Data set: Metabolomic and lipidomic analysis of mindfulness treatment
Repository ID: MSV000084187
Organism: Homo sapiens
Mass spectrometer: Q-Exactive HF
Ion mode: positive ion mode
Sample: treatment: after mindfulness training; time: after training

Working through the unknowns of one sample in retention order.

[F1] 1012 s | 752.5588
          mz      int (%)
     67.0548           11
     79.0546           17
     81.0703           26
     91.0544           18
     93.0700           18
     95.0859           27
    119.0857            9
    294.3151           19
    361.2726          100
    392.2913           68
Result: Composition C43H79NO7P+; not identified further.

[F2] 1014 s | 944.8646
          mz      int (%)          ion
     67.0549           37      C5H7+
     69.0706           33      C5H9+
     81.0704           59      C6H9+
     83.0861           31     C6H11+
     95.0860           66     C7H11+
    109.1014           36     C8H13+
    601.5173           31
    603.5353           46  C39H71O4+
    645.5803          100
    647.5958           49
Result: Composition C60H114NO6+; not identified further. Likely class: Glycerolipids.

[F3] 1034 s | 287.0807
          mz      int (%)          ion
     81.0704           17      C6H9+
     97.0054           18    CH6O3P+
     99.0807           12    C6H11O+
    111.0206            4
    135.0205            7   C4H8O3P+
    177.0673          100  C7H14O3P+
    208.7626            3
    208.7841            4
    287.0803           36 C9H21O6P2+ (precursor)
Result: [M+H]+ of C9H20O6P2; a weak lead is CCC1(COP(C)(=O)OC)COP(C)(=O)OC1 or something close to it.
Ranked candidates for C9H20O6P2 [M+H]+: CCC1(COP(C)(=O)OC)COP(C)(=O)OC1 0.46; other 0.54

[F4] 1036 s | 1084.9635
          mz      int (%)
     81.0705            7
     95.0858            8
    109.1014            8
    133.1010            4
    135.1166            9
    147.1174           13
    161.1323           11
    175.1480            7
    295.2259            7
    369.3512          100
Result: Low-mass fragments fit 161.1323 C12H17+, 147.1174 C11H15+, 135.1166 C10H15+, 109.1014 C8H13+, 95.0858 C7H11+, 81.0705 C6H9+.

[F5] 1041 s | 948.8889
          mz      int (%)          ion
     67.0551           44      C5H7+
     69.0704           41      C5H9+
     81.0705           78      C6H9+
     83.0862           49     C6H11+
     95.0861          100     C7H11+
    109.1013           60     C8H13+
    369.3512           76    C27H45+
    649.6091           72
    675.6292           63  C44H83O4+
    677.6443           65  C44H85O4+
Result: Ion C60H118NO6+, likely [M+NH4]+ of C60H114O6; structure open. Likely class: Glycerolipids.

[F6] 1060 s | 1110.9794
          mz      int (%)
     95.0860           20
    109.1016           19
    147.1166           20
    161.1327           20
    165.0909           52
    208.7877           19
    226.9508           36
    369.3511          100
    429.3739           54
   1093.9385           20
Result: Low-mass fragments fit 161.1327 C12H17+, 147.1166 C11H15+, 109.1016 C8H13+, 95.0860 C7H11+.

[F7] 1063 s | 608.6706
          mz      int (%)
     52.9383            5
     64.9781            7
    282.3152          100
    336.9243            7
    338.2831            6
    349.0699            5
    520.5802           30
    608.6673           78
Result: Candidate ion formulas, none certain: C41H86NO+ (36% of fragment height).

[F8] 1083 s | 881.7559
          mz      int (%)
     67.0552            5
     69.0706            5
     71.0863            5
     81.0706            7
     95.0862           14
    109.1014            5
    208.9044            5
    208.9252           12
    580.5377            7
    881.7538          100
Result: Low-mass fragments fit 109.1014 C8H13+, 95.0862 C7H11+, 81.0706 C6H9+, 71.0863 C5H11+, 69.0706 C5H9+.

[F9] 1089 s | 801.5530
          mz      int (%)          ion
    184.0732           10  C9H12O4+•
    219.1743          100   C15H23O+
Result: Tentative composition C48H73N4O6+.
Ranked candidates for C48H69N3O6 [M+NH4]+: Irganox 3114, CC(C)(C)c1cc(Cn2c(=O)n(Cc3cc(C(C)(C)C)c(O)c(C(C)(C)C)c3)c(=O)n(Cc3cc(C(C)(C)C)c(O)c(C(C)(C)C)c3)c2=O)cc(C(C)(C)C)c1O 0.30; other 0.70

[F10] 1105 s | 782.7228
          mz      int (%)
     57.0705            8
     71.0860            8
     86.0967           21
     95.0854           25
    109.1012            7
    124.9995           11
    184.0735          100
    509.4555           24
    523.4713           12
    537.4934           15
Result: Low-mass fragments fit 109.1012 C8H13+, 95.0854 C7H11+, 86.0967 C5H12N+, 71.0860 C5H11+, 57.0705 C4H9+.

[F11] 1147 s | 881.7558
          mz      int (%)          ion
     67.0550            4      C5H7+
     69.0705            5      C5H9+
     81.0701            7      C6H9+
     83.0859            6     C6H11+
     93.0700            4      C7H9+
     95.0860           13     C7H11+
    577.5224            5  C37H69O4+
    580.5358            7
    599.4970            4
    881.7545          100 C55H102NaO6+ (precursor)
Result: Ion C55H102NaO6+, likely [M+Na]+ of C55H102O6; structure open.

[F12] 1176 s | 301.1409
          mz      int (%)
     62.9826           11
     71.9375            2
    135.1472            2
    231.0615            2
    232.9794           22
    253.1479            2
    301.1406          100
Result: Tentative composition C16H22NaO4+.

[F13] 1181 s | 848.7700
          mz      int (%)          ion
     67.0548           26      C5H7+
     69.0704           21      C5H9+
     71.0861           15     C5H11+
     81.0705           34      C6H9+
     83.0860           20     C6H11+
     95.0859           41     C7H11+
    549.4871           37  C35H65O4+
    551.5007           47
    575.5018          100
    577.5162           23
Result: Composition C53H102NO6+; not identified further. Likely class: Glycerolipids.

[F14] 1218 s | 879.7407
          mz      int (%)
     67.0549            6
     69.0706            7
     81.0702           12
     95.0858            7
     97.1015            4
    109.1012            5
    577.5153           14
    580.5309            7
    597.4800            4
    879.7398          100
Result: Low-mass fragments fit 109.1012 C8H13+, 97.1015 C7H13+, 95.0858 C7H11+, 81.0702 C6H9+, 69.0706 C5H9+, 67.0549 C5H7+.

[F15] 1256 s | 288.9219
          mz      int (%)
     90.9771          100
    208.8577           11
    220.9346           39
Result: Likely inorganic or metal-containing ion. This scan alone may not settle the call.
